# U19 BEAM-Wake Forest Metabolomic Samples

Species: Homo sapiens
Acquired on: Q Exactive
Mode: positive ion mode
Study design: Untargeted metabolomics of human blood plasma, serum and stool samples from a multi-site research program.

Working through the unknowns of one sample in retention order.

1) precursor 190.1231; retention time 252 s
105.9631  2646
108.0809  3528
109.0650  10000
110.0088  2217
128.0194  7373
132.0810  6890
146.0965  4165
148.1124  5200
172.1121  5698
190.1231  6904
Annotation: Ion C12H16NO+, likely [M+H]+ of C12H15NO; structure open.
Fragment ions: 190.1231 C12H16NO+ (precursor) | 172.1121 C12H14N+ (loss of H2O) | 148.1124 C10H14N+ (loss of C2H2O) | 146.0965 C10H12N+ (loss of C2H4O) | 132.0810 C9H10N+ (loss of C3H6O) | 109.0650 C7H9O+ (loss of C5H7N) | 108.0809 C7H10N+ (loss of C5H6O)

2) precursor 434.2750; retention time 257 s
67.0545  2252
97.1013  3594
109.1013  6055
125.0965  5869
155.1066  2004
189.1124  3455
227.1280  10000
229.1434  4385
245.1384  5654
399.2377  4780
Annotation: Ion C21H40NO8+, likely [M+NH4]+ of C21H36O8; structure open.
Fragment ions: 399.2377 C21H35O7+ (loss of H2O + NH3) | 245.1384 C12H21O5+ (loss of C9H19NO3) | 229.1434 C12H21O4+ | 227.1280 C12H19O4+ | 189.1124 C9H17O4+ | 155.1066 C9H15O2+ | 125.0965 C8H13O+ | 109.1013 C8H13+ | 97.1013 C7H13+ | 67.0545 C5H7+

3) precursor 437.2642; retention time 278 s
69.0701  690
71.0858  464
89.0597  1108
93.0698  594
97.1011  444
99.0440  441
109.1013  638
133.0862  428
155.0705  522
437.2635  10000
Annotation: Ion formula probably C23H37N2O6+. This spectrum alone may not be enough to confirm it.
Fragment ions: 437.2635 C23H37N2O6+ (precursor) | 155.0705 C8H11O3+ | 109.1013 C8H13+ | 99.0440 C5H7O2+ | 97.1011 C7H13+ | 93.0698 C7H9+ | 71.0858 C5H11+ | 69.0701 C5H9+

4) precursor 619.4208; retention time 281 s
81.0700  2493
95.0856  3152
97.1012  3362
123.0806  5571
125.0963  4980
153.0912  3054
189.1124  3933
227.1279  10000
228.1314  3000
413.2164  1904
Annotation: Ion formula probably C36H59O8+.
Fragment ions: 413.2164 C21H33O8+ | 227.1279 C12H19O4+ | 189.1124 C9H17O4+ | 153.0912 C9H13O2+ | 125.0963 C8H13O+ | 123.0806 C8H11O+ | 97.1012 C7H13+ | 95.0856 C7H11+ | 81.0700 C6H9+

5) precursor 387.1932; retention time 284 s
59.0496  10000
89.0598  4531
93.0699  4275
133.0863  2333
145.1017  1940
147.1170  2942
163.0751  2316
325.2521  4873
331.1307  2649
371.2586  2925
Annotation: Neutral losses: C4H8 to 331.1307. Low-mass fragments fit 147.1170 C11H15+, 145.1017 C11H13+, 133.0863 C6H13O3+, 93.0699 C7H9+, 89.0598 C4H9O2+, 59.0496 C3H7O+. Often a marker: 133.0863 (polyethylene glycol unit), 89.0598 (polyethylene glycol unit); isomers are possible.

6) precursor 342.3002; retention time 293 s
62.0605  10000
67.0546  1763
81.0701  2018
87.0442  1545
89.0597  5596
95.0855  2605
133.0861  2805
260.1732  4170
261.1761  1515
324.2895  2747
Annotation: A weak lead: NAE 18:1;O, C20H39NO3, [M+H]+.
Fragment ions: 324.2895 C20H38NO2+ (loss of H2O) | 95.0855 C7H11+ | 87.0442 C4H7O2+ | 81.0701 C6H9+ | 67.0546 C5H7+ | 62.0605 C2H8NO+

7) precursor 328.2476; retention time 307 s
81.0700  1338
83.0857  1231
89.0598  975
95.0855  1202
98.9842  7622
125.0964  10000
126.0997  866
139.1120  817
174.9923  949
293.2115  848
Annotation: Ion C18H34NO4+, likely [M+NH4]+ of C18H30O4; structure open.
Fragment ions: 293.2115 C18H29O3+ (loss of H2O + NH3) | 139.1120 C9H15O+ (loss of C9H19NO3) | 125.0964 C8H13O+ | 95.0855 C7H11+ | 83.0857 C6H11+ | 81.0700 C6H9+

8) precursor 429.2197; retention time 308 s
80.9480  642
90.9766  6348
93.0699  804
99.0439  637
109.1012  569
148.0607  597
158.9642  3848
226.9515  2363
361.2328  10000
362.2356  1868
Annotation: Low-mass fragments fit 148.0607 C5H10NO4+, 109.1012 C8H13+, 99.0439 C5H7O2+, 93.0699 C7H9+.

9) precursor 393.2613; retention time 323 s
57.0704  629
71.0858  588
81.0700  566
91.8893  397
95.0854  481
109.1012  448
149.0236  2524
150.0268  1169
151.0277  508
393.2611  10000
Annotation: Ion formula probably C21H38NaO5+. A better scan would help confirm this.

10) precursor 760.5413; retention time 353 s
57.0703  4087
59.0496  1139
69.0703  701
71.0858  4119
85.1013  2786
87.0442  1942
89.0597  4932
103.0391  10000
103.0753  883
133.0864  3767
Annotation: [M+NH4]+ of C37H74O14; a weak lead is CCCCCCCCCCCCCOCCOCCOCCOCCOCCOCCOCCOCCOCCOCCOCCOCC(=O)O or something close to it. Class: Carboxylic acids and derivatives.
Fragment ions: 133.0864 C6H13O3+ | 103.0753 C5H11O2+ | 103.0391 C4H7O3+ | 89.0597 C4H9O2+ | 87.0442 C4H7O2+ | 85.1013 C6H13+ | 71.0858 C5H11+ | 69.0703 C5H9+ | 59.0496 C3H7O+ | 57.0703 C4H9+
Candidates for C37H74O14 [M+NH4]+, with the chance of each: 56% CCCCCCCCCCCCCOCCOCCOCCOCCOCCOCCOCCOCCOCCOCCOCCOCC(=O)O | 44% none of these

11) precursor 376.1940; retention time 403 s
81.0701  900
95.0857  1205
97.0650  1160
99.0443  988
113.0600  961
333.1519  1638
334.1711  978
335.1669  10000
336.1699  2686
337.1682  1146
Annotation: Low-mass fragments fit 113.0600 C6H9O2+, 99.0443 C5H7O2+, 97.0650 C6H9O+, 95.0857 C7H11+, 81.0701 C6H9+.

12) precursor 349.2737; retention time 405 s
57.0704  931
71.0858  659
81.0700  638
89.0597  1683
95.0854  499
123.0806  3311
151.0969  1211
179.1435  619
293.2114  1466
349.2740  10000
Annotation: Ion C22H37O3+, likely [M+H]+ of C22H36O3; structure open.
Fragment ions: 349.2740 C22H37O3+ (precursor) | 293.2114 C18H29O3+ (loss of C4H8) | 179.1435 C12H19O+ (loss of C10H18O2) | 123.0806 C8H11O+ | 95.0854 C7H11+ | 81.0700 C6H9+ | 71.0858 C5H11+ | 57.0704 C4H9+
Candidates for C22H36O3 [M+H]+, with the chance of each: 23% 12,15-Epoxy-13,14-dimethyleicosa-10,12,14-trienoic acid, CCCCCc1oc(C=CCCCCCCCCC(=O)O)c(C)c1C | 77% none of these

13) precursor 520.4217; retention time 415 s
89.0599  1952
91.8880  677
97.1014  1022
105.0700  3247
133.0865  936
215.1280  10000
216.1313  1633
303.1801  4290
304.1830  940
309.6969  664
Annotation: Candidate ion formulas, none certain: C28H58NO7+ (score 0.44, explains 46%). Low-mass fragments fit 133.0865 C6H13O3+, 105.0700 C8H9+, 97.1014 C7H13+, 89.0599 C4H9O2+. Often a marker: 89.0599 (polyethylene glycol unit); isomers are possible.

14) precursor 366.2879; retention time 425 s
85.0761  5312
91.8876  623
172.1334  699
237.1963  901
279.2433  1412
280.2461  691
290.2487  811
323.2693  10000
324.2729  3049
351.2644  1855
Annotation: Low-mass fragments fit 85.0761 C4H9N2+.

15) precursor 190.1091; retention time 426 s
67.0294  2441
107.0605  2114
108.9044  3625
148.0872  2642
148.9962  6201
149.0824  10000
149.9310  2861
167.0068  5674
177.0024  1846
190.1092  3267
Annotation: Ion formula probably C9H12N5+.
Fragment ions: 190.1092 C9H12N5+ (precursor) | 149.0824 C7H9N4+ (loss of C2H3N) | 148.0872 C8H10N3+ (loss of CH2N2) | 107.0605 C6H7N2+ (loss of C3H5N3) | 67.0294 C3H3N2+ (loss of C6H9N3)

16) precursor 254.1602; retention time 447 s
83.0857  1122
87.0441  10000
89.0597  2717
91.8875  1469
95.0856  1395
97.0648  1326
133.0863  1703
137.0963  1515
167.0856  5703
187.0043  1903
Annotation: Ion C10H24NO6+, likely [M+NH4]+ of C10H20O6; structure open. A better scan would help confirm this.
Fragment ions: 137.0963 C9H13O+ (loss of CH11NO5) | 133.0863 C6H13O3+ (loss of C4H11NO3) | 97.0648 C6H9O+ (loss of C4H15NO5) | 95.0856 C7H11+ (loss of C3H13NO6) | 89.0597 C4H9O2+ (loss of C6H15NO4) | 87.0441 C4H7O2+ (loss of C6H17NO4) | 83.0857 C6H11+ (loss of C4H13NO6)
Candidates for C10H20O6 [M+NH4]+, with the chance of each: 23% O=CCOCCOCCOCCOCCO | 5% 1,4,7,10,13-pentaoxacyclopentadecan-2-ol, OC1COCCOCCOCCOCCO1 | 72% none of these

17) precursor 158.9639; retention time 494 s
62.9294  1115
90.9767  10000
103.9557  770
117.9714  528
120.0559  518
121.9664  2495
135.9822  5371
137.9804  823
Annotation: Likely inorganic or metal-containing ion.

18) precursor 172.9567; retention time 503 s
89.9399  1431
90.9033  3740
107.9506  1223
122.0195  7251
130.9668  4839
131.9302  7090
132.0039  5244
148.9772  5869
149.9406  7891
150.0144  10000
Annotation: Likely inorganic or metal-containing ion.
